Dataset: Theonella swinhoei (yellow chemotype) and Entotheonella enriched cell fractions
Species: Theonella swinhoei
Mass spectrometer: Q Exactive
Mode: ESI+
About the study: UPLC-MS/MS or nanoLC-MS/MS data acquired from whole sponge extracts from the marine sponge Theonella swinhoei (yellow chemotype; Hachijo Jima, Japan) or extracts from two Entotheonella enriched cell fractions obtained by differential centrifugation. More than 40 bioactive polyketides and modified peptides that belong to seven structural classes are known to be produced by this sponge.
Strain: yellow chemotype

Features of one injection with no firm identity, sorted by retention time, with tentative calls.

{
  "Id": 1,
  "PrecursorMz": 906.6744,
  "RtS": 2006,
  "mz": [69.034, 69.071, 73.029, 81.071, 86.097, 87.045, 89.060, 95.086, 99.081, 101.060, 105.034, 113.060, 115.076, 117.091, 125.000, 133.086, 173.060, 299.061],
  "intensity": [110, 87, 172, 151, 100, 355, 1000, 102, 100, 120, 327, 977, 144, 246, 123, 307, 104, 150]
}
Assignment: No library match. No confident formula. Fragments with one fitting formula: 89.060 C4H9O2+, 87.045 C4H7O2+, 86.097 C5H12N+, 81.071 C6H9+, 73.029 C3H5O2+, 69.071 C5H9+. Commonly read as 89.060 (polyethylene glycol unit), though other structures fit.

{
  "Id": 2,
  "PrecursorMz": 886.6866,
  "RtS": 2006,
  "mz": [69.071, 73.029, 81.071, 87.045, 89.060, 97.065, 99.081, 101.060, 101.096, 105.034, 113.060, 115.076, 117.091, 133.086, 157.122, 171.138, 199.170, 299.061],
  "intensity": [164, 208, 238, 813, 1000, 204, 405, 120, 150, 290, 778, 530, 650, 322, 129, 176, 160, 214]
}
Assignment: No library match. No confident formula. Fragments with one fitting formula: 89.060 C4H9O2+, 87.045 C4H7O2+, 81.071 C6H9+, 73.029 C3H5O2+, 69.071 C5H9+. Commonly read as 89.060 (polyethylene glycol unit), though other structures fit.

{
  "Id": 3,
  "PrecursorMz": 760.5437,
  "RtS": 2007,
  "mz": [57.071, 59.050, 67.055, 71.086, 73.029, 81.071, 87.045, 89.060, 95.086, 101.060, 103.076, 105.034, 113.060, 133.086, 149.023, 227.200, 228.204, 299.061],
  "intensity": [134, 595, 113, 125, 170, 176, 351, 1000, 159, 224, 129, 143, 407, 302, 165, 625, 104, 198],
  "annotation": ["C4H9+", "C3H7O+", "C5H7+", "C5H11+", "C3H5O2+", "C6H9+", "C4H7O2+", "C4H9O2+", "C7H11+", "C5H9O2+", "C5H11O2+", "C7H5O+", "C6H9O2+", "", "", "C14H27O2+", "", ""]
}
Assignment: [M+NH4]+ of C37H74O14; a weak lead is CCCCCCCCCCCC(=O)OCCOCCOCCOCCOCCOCCOCCOCCOCCOCCOCCOCCOC or something close to it.
Possible structures for C37H74O14 [M+NH4]+ (probability): CCCCCCCCCCCC(=O)OCCOCCOCCOCCOCCOCCOCCOCCOCCOCCOCCOCCOC 33%; not listed 67%

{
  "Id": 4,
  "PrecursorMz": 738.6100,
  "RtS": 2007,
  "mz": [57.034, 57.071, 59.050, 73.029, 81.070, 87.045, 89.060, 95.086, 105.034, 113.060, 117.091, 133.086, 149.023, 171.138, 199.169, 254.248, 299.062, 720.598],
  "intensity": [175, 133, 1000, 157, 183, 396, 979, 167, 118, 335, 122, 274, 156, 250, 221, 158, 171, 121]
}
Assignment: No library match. Formula candidates: C40H84NO10+ 0.44. Mass differences fit H2O to 720.598. Fragments with one fitting formula: 89.060 C4H9O2+, 87.045 C4H7O2+, 73.029 C3H5O2+, 59.050 C3H7O+, 57.071 C4H9+, 57.034 C3H5O+. Commonly read as 89.060 (polyethylene glycol unit), though other structures fit.

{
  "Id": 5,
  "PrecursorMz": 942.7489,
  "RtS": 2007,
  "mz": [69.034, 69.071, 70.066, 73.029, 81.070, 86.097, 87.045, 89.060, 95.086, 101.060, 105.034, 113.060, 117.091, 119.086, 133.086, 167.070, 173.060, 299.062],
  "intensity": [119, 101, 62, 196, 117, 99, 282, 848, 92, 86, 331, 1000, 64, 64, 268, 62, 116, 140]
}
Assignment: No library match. No confident formula. Fragments with one fitting formula: 89.060 C4H9O2+, 87.045 C4H7O2+, 86.097 C5H12N+, 81.070 C6H9+, 73.029 C3H5O2+, 70.066 C4H8N+, 69.071 C5H9+. Commonly read as 89.060 (polyethylene glycol unit), though other structures fit.

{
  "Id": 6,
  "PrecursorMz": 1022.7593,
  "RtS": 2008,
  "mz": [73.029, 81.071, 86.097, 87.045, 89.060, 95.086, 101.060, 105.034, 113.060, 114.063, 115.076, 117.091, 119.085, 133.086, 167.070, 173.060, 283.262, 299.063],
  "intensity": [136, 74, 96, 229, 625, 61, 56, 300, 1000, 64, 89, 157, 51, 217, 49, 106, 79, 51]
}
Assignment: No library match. No confident formula. Fragments with one fitting formula: 89.060 C4H9O2+, 87.045 C4H7O2+, 86.097 C5H12N+, 81.071 C6H9+, 73.029 C3H5O2+. Commonly read as 89.060 (polyethylene glycol unit), though other structures fit.

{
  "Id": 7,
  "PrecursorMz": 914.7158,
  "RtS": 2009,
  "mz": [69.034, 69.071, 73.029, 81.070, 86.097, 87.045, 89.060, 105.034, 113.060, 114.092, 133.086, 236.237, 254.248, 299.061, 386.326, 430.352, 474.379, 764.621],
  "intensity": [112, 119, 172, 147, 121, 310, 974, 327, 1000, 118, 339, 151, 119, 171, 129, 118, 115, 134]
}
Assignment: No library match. No confident formula. Fragments with one fitting formula: 89.060 C4H9O2+, 87.045 C4H7O2+, 86.097 C5H12N+, 73.029 C3H5O2+, 69.071 C5H9+. Commonly read as 89.060 (polyethylene glycol unit), though other structures fit.

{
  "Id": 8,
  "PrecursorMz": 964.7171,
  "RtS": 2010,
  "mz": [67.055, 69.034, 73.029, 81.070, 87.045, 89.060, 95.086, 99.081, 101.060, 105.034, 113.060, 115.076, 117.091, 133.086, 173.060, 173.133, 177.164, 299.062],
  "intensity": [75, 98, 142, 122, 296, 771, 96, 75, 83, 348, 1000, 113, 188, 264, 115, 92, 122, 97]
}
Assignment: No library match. No confident formula. Fragments with one fitting formula: 89.060 C4H9O2+, 87.045 C4H7O2+, 81.070 C6H9+, 73.029 C3H5O2+, 67.055 C5H7+. Commonly read as 89.060 (polyethylene glycol unit), though other structures fit.

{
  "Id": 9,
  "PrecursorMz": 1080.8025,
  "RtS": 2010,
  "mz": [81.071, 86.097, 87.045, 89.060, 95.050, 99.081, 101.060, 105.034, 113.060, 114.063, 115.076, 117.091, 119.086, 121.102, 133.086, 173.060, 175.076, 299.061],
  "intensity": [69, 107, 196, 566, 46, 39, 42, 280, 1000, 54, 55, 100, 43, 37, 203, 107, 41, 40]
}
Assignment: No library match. No confident formula. Fragments with one fitting formula: 89.060 C4H9O2+, 87.045 C4H7O2+, 86.097 C5H12N+, 81.071 C6H9+. Commonly read as 89.060 (polyethylene glycol unit), though other structures fit.

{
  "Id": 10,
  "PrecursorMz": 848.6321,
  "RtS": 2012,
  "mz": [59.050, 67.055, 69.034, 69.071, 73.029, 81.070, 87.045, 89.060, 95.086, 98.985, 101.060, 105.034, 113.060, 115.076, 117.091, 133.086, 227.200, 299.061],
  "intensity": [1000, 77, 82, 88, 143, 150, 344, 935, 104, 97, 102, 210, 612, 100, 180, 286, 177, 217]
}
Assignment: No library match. No confident formula. Fragments with one fitting formula: 89.060 C4H9O2+, 87.045 C4H7O2+, 81.070 C6H9+, 73.029 C3H5O2+, 69.071 C5H9+, 67.055 C5H7+, 59.050 C3H7O+. Commonly read as 89.060 (polyethylene glycol unit), though other structures fit.

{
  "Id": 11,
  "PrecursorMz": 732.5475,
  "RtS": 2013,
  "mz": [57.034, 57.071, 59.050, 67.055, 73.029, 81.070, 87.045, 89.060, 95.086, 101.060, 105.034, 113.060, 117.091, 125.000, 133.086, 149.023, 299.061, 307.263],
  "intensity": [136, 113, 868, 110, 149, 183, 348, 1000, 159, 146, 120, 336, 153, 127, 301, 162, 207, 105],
  "annotation": ["C3H5O+", "C4H9+", "C3H7O+", "C5H7+", "C3H5O2+", "C6H9+", "C4H7O2+", "C4H9O2+", "C7H11+", "C5H9O2+", "C7H5O+", "C6H9O2+", "C6H13O2+", "", "", "", "", "C20H35O2+"]
}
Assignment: Best ion formula, uncertain: C36H78NO13+.

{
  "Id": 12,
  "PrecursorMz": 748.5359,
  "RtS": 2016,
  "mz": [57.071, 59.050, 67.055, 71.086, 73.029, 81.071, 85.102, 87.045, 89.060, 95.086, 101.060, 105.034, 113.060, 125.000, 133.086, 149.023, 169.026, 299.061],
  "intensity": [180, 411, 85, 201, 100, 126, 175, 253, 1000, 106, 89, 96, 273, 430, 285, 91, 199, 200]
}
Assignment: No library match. No confident formula. Fragments with one fitting formula: 89.060 C4H9O2+, 87.045 C4H7O2+, 85.102 C6H13+, 81.071 C6H9+, 73.029 C3H5O2+, 71.086 C5H11+, 67.055 C5H7+, 59.050 C3H7O+, 57.071 C4H9+. Commonly read as 89.060 (polyethylene glycol unit), though other structures fit.

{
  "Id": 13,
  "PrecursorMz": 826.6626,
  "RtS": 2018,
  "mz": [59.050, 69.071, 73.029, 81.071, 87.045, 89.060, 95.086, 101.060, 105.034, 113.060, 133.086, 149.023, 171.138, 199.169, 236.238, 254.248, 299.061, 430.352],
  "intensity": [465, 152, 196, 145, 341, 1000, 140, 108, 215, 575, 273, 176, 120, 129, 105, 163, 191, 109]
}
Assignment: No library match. No confident formula. Fragments with one fitting formula: 89.060 C4H9O2+, 87.045 C4H7O2+, 81.071 C6H9+, 73.029 C3H5O2+, 69.071 C5H9+, 59.050 C3H7O+. Commonly read as 89.060 (polyethylene glycol unit), though other structures fit.

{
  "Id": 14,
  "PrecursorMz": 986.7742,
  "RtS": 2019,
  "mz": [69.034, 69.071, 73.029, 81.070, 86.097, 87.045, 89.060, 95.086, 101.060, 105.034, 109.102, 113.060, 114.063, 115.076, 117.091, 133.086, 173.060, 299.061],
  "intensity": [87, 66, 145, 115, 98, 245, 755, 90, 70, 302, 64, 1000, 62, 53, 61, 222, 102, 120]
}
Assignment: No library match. No confident formula. Fragments with one fitting formula: 89.060 C4H9O2+, 87.045 C4H7O2+, 86.097 C5H12N+, 81.070 C6H9+, 73.029 C3H5O2+, 69.071 C5H9+. Commonly read as 89.060 (polyethylene glycol unit), though other structures fit.

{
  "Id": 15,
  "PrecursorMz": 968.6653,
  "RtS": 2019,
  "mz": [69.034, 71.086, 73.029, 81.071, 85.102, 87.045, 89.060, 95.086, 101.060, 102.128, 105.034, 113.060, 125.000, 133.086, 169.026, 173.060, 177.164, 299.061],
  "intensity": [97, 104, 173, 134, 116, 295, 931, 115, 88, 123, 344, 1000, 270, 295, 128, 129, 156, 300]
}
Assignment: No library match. No confident formula. Fragments with one fitting formula: 102.128 C6H16N+, 95.086 C7H11+, 89.060 C4H9O2+, 87.045 C4H7O2+, 85.102 C6H13+, 81.071 C6H9+, 73.029 C3H5O2+, 71.086 C5H11+. Commonly read as 89.060 (polyethylene glycol unit), though other structures fit.

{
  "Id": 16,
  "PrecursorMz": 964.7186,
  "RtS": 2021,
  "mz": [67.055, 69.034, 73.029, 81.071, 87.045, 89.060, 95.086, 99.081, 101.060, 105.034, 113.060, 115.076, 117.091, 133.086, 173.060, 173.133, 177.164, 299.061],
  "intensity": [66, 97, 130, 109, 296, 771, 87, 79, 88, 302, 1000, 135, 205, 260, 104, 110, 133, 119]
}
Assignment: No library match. No confident formula. Fragments with one fitting formula: 89.060 C4H9O2+, 87.045 C4H7O2+, 81.071 C6H9+, 73.029 C3H5O2+, 67.055 C5H7+. Commonly read as 89.060 (polyethylene glycol unit), though other structures fit.

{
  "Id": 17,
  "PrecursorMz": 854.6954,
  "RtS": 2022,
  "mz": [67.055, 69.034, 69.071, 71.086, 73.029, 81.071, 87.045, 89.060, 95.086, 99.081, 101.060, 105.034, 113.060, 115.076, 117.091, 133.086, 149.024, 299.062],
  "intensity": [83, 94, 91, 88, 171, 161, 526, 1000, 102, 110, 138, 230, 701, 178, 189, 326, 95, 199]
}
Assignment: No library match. No confident formula. Fragments with one fitting formula: 89.060 C4H9O2+, 87.045 C4H7O2+, 81.071 C6H9+, 73.029 C3H5O2+, 71.086 C5H11+, 69.071 C5H9+, 67.055 C5H7+. Commonly read as 89.060 (polyethylene glycol unit), though other structures fit.

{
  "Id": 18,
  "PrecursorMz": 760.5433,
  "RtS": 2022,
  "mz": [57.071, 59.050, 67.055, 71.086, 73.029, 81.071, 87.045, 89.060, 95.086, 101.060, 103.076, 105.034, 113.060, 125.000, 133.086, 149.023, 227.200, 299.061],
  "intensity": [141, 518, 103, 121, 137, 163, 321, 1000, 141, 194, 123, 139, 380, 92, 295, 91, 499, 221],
  "annotation": ["C4H9+", "C3H7O+", "C5H7+", "C5H11+", "C3H5O2+", "C6H9+", "C4H7O2+", "C4H9O2+", "C7H11+", "C5H9O2+", "C5H11O2+", "C7H5O+", "C6H9O2+", "", "", "", "C14H27O2+", ""]
}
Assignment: [M+NH4]+ of C37H74O14; a weak lead is CCCCCCCCCCCC(=O)OCCOCCOCCOCCOCCOCCOCCOCCOCCOCCOCCOCCOC or something close to it.
Possible structures for C37H74O14 [M+NH4]+ (probability): CCCCCCCCCCCC(=O)OCCOCCOCCOCCOCCOCCOCCOCCOCCOCCOCCOCCOC 33%; not listed 67%

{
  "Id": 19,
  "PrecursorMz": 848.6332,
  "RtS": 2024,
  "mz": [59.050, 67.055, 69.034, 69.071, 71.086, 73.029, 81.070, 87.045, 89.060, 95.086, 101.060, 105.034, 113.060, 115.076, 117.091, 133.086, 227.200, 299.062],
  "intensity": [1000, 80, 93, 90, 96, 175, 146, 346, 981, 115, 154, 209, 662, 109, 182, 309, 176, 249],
  "annotation": ["C3H7O+", "C5H7+", "C4H5O+", "C5H9+", "C5H11+", "C3H5O2+", "C6H9+", "C4H7O2+", "C4H9O2+", "C7H11+", "C5H9O2+", "C7H5O+", "C6H9O2+", "C6H11O2+", "C6H13O2+", "", "C14H27O2+", ""]
}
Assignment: Likely formula C42H86O15 ([M+NH4]+, ion C42H90NO15+). This scan alone may not settle the call.
Possible structures for C42H86O15 [M+NH4]+ (probability): CC(O)COC(C)COC(C)COC(C)COC(C)COC(C)COC(C)COC(C)COC(C)COC(C)COC(C)COC(C)COC(C)COC(C)CO 12%; not listed 88%

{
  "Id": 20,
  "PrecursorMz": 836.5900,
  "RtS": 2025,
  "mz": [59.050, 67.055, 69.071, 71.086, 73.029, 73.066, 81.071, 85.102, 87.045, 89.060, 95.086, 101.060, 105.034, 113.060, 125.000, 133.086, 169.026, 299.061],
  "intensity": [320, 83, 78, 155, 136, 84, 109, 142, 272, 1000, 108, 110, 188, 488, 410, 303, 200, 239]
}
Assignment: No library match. No confident formula. Fragments with one fitting formula: 89.060 C4H9O2+, 87.045 C4H7O2+, 85.102 C6H13+, 81.071 C6H9+, 73.029 C3H5O2+, 71.086 C5H11+, 69.071 C5H9+, 67.055 C5H7+, 59.050 C3H7O+. Commonly read as 89.060 (polyethylene glycol unit), though other structures fit.

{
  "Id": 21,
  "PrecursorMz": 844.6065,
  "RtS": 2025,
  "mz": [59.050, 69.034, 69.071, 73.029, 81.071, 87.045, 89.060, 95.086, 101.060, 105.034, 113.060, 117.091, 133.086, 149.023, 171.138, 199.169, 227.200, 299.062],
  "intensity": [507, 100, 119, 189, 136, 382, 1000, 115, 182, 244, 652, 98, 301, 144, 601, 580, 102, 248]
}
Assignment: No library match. No confident formula. Fragments with one fitting formula: 89.060 C4H9O2+, 87.045 C4H7O2+, 81.071 C6H9+, 73.029 C3H5O2+, 69.071 C5H9+, 59.050 C3H7O+. Commonly read as 89.060 (polyethylene glycol unit), though other structures fit.

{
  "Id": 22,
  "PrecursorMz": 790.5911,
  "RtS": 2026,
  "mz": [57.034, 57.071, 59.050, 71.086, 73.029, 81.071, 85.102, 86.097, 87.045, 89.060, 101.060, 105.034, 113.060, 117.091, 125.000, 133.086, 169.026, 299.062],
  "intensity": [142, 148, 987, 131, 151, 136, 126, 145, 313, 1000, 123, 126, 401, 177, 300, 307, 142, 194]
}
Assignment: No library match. No confident formula. Fragments with one fitting formula: 89.060 C4H9O2+, 87.045 C4H7O2+, 86.097 C5H12N+, 85.102 C6H13+, 81.071 C6H9+, 73.029 C3H5O2+, 71.086 C5H11+, 59.050 C3H7O+, 57.071 C4H9+, 57.034 C3H5O+. Commonly read as 89.060 (polyethylene glycol unit), though other structures fit.

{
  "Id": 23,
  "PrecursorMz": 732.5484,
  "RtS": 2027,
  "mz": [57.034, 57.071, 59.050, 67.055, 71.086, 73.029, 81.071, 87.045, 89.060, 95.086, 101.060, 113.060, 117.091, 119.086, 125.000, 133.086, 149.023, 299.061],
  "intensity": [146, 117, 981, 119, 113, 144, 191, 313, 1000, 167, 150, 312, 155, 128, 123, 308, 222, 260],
  "annotation": ["C3H5O+", "C4H9+", "C3H7O+", "C5H7+", "C5H11+", "C3H5O2+", "C6H9+", "C4H7O2+", "C4H9O2+", "C7H11+", "C5H9O2+", "C6H9O2+", "C6H13O2+", "C9H11+", "", "", "", ""]
}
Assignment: Best ion formula, uncertain: C36H78NO13+.
Possible structures for C36H74O13 [M+NH4]+ (probability): CCCCCCCCCCCCOCCOCCOCCOCCOCCOCCOCCOCCOCCOCCOCCOCCO 38%; not listed 62%

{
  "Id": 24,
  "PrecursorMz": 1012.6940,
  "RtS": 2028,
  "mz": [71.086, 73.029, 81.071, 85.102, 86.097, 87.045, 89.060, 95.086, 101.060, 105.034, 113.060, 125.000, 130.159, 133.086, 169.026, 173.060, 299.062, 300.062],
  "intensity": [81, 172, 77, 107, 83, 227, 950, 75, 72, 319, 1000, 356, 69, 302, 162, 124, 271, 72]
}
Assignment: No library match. No confident formula. Fragments with one fitting formula: 130.159 C8H20N+, 89.060 C4H9O2+, 87.045 C4H7O2+, 86.097 C5H12N+, 85.102 C6H13+, 81.071 C6H9+, 73.029 C3H5O2+, 71.086 C5H11+. Commonly read as 89.060 (polyethylene glycol unit), though other structures fit.

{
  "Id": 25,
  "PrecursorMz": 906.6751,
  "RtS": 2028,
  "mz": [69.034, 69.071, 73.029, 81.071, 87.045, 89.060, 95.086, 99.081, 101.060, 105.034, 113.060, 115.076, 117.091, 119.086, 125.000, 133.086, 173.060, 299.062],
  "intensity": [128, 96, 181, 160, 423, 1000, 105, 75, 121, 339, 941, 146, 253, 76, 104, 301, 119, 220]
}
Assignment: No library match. No confident formula. Fragments with one fitting formula: 89.060 C4H9O2+, 87.045 C4H7O2+, 81.071 C6H9+, 73.029 C3H5O2+, 69.071 C5H9+. Commonly read as 89.060 (polyethylene glycol unit), though other structures fit.
